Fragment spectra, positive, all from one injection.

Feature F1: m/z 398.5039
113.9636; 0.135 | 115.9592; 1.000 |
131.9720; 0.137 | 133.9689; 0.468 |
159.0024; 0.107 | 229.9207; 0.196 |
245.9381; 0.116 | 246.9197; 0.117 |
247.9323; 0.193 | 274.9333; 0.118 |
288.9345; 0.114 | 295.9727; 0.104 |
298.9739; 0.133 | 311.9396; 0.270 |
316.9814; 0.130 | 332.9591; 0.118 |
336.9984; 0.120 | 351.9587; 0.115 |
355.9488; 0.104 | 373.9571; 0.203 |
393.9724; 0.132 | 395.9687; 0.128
Reads as inorganic or metal-containing ion. A better scan would help confirm this. Confidence 0.77. Observed at 8.9 min.

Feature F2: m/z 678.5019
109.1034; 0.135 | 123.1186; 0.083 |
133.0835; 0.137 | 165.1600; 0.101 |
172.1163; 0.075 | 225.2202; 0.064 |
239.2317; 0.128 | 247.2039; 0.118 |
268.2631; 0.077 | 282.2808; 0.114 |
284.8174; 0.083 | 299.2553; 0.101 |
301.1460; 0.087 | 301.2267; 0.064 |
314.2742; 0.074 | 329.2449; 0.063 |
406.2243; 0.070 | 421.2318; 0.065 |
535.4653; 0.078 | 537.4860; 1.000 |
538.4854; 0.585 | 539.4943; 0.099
Ion C36H73NO8P+, likely [M+H]+ of C36H72NO8P; structure open. Likely class: Glycerophospholipids. Confidence 0.77. Observed at 2.6 min.
Assigned peaks: 123.1186 = C9H15+ | 225.2202 = C15H29O+ | 247.2039 = C17H27O+ | 268.2631 = C17H34NO+ | 282.2808 = C18H36NO+ | 299.2553 = C18H35O3+ | 329.2449 = C22H33O2+ | 421.2318 = C20H38O7P+ | 537.4860 = C34H65O4+ | 538.4854 = C33H64NO4+

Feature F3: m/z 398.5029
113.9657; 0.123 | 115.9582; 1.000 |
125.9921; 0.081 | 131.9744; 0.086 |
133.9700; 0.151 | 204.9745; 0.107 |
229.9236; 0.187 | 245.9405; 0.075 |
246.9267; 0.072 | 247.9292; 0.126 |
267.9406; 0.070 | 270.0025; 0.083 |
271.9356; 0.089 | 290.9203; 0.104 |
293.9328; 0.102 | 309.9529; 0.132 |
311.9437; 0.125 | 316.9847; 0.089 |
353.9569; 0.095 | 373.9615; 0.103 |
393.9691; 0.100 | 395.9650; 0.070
Reads as inorganic or metal-containing ion. Confidence 0.80. Observed at 12.9 min.

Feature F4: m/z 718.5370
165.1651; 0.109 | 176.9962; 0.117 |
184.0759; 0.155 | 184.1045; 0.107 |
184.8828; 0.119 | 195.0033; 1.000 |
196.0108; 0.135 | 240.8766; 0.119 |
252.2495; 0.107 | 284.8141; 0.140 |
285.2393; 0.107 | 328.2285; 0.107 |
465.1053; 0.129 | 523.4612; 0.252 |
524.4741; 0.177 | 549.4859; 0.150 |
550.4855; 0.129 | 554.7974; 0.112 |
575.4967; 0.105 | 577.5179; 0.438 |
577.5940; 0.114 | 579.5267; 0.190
Tentative composition C39H77NO8P+. Likely class: Glycerophospholipids. Confidence 0.74. Observed at 3.2 min.
Assigned peaks: 165.1651 = C12H21+ | 176.9962 = C5H6O5P+ | 184.0759 = C12H10NO+ | 195.0033 = C5H8O6P+ | 285.2393 = C17H33O3+ | 550.4855 = C34H64NO4+ | 577.5179 = C37H69O4+

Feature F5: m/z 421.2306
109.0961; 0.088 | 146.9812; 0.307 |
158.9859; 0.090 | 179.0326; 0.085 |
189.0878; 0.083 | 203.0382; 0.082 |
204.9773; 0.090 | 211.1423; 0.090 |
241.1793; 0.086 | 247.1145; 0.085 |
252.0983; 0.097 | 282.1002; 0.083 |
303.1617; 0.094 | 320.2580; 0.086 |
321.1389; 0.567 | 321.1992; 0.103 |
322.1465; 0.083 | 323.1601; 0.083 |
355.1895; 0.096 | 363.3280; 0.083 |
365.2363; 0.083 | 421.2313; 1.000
Tentative composition C18H39NaO7P+. Observed at 18.5 min.

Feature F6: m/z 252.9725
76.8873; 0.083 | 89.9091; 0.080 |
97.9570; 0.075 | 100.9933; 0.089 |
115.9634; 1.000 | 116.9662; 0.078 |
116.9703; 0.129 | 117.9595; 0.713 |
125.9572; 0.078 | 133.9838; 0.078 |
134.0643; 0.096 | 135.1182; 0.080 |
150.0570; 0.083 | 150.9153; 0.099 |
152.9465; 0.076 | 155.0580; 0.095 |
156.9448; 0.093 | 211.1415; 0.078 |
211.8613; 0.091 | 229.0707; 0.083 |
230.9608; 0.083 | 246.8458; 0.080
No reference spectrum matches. No formula scored well. Observed at 20.0 min.

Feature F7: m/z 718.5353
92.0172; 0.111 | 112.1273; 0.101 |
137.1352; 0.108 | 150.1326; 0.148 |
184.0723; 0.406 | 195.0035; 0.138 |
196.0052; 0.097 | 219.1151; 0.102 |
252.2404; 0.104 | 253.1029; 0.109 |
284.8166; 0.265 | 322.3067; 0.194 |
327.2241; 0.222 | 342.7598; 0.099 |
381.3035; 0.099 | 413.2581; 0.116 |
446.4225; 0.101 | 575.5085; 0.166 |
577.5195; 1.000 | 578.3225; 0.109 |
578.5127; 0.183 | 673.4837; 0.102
Tentative composition C39H77NO8P+. Likely class: Glycerophospholipids. Confidence 0.74. Observed at 7.1 min.
Assigned peaks: 184.0723 = C5H15NO4P+ | 195.0035 = C5H8O6P+ | 446.4225 = C26H56NO4+ | 575.5085 = C37H67O4+ | 577.5195 = C37H69O4+ | 673.4837 = C37H70O8P+

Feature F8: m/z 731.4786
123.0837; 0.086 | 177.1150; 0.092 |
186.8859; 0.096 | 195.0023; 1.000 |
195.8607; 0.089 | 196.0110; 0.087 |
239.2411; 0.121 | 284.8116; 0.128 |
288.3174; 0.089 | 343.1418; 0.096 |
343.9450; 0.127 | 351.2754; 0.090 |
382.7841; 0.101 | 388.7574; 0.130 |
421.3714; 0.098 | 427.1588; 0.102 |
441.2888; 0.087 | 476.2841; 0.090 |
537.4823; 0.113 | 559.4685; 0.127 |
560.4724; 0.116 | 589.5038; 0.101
Tentative composition C37H73NaO10P+. Observed at 15.1 min.
Assigned peaks: 195.0023 = C3H9NaO6P+ | 421.3714 = C27H49O3+ | 441.2888 = C24H41O7+

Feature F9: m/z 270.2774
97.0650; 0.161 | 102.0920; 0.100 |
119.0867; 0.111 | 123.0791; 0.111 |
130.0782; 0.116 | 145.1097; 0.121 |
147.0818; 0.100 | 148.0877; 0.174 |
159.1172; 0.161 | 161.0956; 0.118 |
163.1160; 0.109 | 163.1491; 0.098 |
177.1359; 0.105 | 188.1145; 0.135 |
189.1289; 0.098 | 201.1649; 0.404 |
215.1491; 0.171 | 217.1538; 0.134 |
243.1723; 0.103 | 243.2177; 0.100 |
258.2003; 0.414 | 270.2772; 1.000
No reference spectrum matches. No formula scored well. Observed at 3.0 min.

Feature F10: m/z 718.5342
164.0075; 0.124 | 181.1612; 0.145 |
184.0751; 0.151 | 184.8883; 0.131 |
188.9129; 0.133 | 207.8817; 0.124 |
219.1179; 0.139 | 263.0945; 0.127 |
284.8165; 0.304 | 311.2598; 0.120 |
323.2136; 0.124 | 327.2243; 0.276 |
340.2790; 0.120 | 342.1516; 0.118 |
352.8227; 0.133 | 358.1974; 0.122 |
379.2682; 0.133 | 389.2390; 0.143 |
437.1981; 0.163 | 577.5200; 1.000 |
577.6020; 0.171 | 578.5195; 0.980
Tentative composition C39H77NO8P+. Likely class: Glycerophospholipids. Confidence 0.86. Observed at 11.1 min.
Assigned peaks: 219.1179 = C17H15+ | 311.2598 = C19H35O3+ | 577.5200 = C37H69O4+

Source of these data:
Mass spectrometer: maXis
Run type: blank
Dataset: Cave Bacteria Metabolic Profiling
Accession: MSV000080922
